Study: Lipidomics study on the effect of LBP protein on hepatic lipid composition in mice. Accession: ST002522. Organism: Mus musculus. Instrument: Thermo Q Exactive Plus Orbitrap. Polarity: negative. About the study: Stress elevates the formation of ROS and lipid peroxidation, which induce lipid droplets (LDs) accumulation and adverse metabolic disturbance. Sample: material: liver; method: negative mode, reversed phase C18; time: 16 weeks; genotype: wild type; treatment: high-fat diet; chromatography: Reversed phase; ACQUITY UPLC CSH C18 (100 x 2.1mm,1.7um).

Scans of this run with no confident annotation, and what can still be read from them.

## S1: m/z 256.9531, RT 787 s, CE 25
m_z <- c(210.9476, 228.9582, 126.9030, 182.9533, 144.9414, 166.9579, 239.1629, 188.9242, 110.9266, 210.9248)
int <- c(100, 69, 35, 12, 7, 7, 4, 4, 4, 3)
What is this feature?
Reads as inorganic or metal-containing ion. The spectrum may be mixed.

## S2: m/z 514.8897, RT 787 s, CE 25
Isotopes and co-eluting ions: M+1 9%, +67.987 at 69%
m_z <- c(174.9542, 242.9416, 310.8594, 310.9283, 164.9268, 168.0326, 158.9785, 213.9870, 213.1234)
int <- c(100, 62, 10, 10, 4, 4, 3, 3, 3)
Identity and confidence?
Reads as inorganic or metal-containing ion.

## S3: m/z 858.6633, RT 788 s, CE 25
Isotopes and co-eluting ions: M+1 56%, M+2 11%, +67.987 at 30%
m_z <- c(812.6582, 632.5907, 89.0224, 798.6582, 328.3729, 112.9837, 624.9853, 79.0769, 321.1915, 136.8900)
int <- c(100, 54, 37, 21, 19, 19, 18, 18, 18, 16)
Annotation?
Ion formula probably C48H92NO11-.

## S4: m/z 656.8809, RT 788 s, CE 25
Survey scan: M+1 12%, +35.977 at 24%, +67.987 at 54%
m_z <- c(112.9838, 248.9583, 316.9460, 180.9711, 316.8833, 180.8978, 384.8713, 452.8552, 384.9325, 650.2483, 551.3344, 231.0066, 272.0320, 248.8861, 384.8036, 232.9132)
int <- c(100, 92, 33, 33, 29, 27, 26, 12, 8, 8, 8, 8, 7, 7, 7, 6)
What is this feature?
Reads as inorganic or metal-containing ion.

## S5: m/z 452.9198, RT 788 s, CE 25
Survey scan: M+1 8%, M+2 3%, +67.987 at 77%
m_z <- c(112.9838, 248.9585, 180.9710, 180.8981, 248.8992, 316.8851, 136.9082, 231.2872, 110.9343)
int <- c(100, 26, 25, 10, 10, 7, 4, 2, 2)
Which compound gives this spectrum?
Reads as inorganic or metal-containing ion.

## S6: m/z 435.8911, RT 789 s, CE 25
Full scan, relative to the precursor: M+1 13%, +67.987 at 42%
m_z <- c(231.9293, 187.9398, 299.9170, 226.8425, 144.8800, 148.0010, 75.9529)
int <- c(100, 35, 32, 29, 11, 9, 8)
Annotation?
Reads as inorganic or metal-containing ion.

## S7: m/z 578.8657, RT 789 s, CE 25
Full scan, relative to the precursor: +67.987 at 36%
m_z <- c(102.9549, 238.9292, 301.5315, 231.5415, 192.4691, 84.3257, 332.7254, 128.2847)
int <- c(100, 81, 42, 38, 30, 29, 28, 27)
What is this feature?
Reads as inorganic or metal-containing ion. This scan alone may not settle the call.

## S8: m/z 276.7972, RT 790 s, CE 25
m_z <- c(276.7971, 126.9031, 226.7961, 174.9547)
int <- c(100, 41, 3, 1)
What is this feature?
Reads as inorganic or metal-containing ion.

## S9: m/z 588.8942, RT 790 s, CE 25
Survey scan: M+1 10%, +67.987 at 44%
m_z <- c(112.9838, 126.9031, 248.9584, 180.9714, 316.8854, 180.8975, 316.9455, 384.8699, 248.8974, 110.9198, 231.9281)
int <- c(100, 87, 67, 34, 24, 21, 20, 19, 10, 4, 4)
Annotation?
Reads as inorganic or metal-containing ion.

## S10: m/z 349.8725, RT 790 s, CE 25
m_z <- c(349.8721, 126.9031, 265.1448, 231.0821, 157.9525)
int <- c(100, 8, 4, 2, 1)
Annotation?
Reads as inorganic or metal-containing ion. This scan alone may not settle the call.

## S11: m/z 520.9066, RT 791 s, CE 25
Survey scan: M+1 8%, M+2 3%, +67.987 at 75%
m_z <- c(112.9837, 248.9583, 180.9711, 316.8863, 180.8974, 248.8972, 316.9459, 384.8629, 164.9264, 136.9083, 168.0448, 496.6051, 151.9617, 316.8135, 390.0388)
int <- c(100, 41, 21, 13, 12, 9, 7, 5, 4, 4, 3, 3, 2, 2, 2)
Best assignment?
Reads as inorganic or metal-containing ion.

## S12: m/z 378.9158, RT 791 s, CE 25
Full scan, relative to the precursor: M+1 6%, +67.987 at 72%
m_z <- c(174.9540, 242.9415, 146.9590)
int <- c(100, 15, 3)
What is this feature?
Reads as inorganic or metal-containing ion.

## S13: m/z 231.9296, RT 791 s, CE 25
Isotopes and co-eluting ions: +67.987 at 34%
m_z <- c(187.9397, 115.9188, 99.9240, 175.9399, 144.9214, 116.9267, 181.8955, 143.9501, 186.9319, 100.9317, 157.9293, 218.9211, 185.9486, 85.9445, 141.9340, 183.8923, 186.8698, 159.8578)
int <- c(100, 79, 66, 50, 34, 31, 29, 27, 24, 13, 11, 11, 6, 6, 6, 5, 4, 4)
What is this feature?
Reads as inorganic or metal-containing ion.

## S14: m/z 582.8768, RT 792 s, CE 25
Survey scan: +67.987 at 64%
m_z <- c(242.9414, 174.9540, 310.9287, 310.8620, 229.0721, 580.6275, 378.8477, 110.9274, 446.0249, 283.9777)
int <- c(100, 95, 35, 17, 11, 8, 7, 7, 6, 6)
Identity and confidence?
Reads as inorganic or metal-containing ion.

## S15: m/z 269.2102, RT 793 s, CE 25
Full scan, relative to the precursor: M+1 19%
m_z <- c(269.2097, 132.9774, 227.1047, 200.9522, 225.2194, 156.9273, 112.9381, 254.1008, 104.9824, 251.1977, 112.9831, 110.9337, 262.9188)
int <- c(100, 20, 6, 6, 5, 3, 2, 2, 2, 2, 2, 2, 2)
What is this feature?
Ion formula C16H29O3-; adduct and structure open. This scan alone may not settle the call.

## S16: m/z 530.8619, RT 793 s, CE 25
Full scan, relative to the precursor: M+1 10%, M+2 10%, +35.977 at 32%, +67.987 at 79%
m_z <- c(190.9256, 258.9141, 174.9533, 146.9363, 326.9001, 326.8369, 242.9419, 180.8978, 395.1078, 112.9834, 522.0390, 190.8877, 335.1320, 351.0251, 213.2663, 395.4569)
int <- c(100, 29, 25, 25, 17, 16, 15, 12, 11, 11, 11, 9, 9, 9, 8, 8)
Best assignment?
Reads as inorganic or metal-containing ion.

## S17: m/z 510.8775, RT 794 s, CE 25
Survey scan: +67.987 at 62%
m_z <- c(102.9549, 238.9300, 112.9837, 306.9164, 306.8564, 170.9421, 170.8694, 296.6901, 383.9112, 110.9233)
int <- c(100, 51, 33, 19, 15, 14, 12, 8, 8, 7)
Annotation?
Reads as inorganic or metal-containing ion.

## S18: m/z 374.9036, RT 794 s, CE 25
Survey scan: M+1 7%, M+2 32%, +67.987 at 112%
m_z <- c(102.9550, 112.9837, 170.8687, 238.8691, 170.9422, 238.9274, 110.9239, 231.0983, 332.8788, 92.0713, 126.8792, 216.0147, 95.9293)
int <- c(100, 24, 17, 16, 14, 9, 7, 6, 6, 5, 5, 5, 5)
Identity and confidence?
Likely salt cluster ion: C5H5O10ClNa5-.

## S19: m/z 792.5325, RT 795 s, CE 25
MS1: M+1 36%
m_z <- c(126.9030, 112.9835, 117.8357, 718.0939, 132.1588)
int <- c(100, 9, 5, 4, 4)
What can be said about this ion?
Ion formula probably C45H77NO8P-. The selected precursor is its M+2 isotope peak.

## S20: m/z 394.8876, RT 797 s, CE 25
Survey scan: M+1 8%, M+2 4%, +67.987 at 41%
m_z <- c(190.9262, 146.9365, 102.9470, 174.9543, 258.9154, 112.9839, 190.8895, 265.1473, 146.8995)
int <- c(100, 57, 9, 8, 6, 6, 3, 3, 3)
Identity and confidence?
Reads as inorganic or metal-containing ion.

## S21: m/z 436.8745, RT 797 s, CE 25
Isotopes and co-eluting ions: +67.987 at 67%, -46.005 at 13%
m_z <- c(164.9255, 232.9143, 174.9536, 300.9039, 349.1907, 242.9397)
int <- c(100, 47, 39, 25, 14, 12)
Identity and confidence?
Reads as inorganic or metal-containing ion.

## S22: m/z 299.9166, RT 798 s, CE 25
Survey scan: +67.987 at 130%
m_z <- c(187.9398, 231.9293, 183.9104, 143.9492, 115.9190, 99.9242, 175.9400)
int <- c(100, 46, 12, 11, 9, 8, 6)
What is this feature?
Reads as inorganic or metal-containing ion.

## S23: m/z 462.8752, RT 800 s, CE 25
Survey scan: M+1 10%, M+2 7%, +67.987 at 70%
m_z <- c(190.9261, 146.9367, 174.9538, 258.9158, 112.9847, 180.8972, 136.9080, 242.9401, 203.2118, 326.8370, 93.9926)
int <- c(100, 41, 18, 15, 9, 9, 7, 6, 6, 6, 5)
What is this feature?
Reads as inorganic or metal-containing ion.

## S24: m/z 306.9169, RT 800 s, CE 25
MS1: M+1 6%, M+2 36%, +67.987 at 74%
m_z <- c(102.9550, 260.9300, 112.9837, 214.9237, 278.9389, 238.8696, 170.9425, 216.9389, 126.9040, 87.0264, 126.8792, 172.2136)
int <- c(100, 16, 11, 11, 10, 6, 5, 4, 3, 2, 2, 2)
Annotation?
Reads as inorganic or metal-containing ion.

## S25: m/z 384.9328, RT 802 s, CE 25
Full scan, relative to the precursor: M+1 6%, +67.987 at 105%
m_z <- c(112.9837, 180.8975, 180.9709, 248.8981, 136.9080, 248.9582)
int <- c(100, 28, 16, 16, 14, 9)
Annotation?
Reads as inorganic or metal-containing ion.
